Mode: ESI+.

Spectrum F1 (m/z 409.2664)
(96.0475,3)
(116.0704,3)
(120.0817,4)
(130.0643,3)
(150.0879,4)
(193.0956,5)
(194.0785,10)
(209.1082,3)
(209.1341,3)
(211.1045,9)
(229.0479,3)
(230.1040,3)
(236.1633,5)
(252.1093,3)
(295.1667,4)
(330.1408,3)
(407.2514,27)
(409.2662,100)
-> Fragments with one fitting formula: 130.0643 C9H8N+, 116.0704 C5H10NO2+. Formula: undetermined. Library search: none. Retention time: 253 s.

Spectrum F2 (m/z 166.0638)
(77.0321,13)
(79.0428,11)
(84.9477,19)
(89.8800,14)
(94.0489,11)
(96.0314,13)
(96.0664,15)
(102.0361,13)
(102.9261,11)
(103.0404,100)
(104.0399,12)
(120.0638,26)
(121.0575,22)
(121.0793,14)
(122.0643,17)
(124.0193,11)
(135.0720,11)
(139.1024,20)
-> Formula: undetermined. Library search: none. Retention time: 234 s.

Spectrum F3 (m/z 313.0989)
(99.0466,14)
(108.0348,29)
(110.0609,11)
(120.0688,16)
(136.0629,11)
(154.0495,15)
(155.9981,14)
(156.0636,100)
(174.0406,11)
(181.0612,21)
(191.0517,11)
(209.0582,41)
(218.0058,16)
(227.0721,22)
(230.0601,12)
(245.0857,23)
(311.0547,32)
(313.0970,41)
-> Fragments with one fitting formula: 110.0609 C6H8NO+. Formula: undetermined. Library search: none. Retention time: 232 s.

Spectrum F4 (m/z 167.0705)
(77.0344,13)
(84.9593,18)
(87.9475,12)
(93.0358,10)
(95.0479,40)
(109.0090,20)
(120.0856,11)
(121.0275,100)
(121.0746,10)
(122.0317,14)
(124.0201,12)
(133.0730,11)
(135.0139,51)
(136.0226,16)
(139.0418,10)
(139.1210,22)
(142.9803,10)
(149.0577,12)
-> Ion C9H11O3+, likely [M+H]+ of C9H10O3; structure open. Some main peaks are unassigned, so the spectrum may be mixed. Retention time: 250 s.

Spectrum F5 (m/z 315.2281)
(94.0653,3)
(110.0921,3)
(112.0756,100) C6H10NO+
(113.0588,2)
(113.0783,4)
(121.0647,3)
(126.0896,4)
(129.1017,6) C6H13N2O+
(130.0635,2)
(130.0868,8) C6H12NO2+
(153.1065,3)
(172.0968,11) C8H14NO3+
(173.0947,3)
(189.1230,18) C8H17N2O3+
(190.1335,3)
(223.1811,5) C13H23N2O+ (C3H8O3 lost)
(256.1920,3)
(296.1176,3)
-> Ion C16H31N2O4+, likely [M+H]+ of C16H30N2O4; structure open. Confidence 0.82. Retention time: 254 s.

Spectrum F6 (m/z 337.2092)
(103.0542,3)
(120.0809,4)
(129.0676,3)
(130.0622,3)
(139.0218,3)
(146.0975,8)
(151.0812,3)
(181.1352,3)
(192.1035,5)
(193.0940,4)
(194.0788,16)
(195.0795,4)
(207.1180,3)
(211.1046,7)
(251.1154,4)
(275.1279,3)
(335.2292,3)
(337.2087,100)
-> Ion formula probably C16H30N2NaO4+. Another ion of the same compound would help confirm this. Retention time: 253 s.

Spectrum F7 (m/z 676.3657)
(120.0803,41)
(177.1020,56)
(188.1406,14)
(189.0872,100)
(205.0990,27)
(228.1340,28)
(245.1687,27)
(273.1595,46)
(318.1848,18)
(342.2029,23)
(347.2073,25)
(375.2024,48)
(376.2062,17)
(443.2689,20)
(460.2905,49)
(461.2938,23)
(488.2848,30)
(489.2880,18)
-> Fragments with one fitting formula: 120.0803 C8H10N+. Possible markers: 120.0803 (phenylalanine immonium). Formula: undetermined. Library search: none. Retention time: 251 s.

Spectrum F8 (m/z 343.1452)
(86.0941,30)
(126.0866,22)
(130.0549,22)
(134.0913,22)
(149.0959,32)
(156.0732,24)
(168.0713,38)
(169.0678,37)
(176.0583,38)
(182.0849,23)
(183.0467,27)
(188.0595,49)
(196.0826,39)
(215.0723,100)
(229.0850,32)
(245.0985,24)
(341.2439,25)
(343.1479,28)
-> Formula: undetermined. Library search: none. Retention time: 241 s.

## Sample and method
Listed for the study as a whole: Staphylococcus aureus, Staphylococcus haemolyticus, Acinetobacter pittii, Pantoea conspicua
Mass spectrometer: maXis
This injection: method: C18 reversed phase, positive mode, maXis Impact; extract: 50% methanol; material: bacterial isolate extract
Project: Metabolome vs Metagenome Project
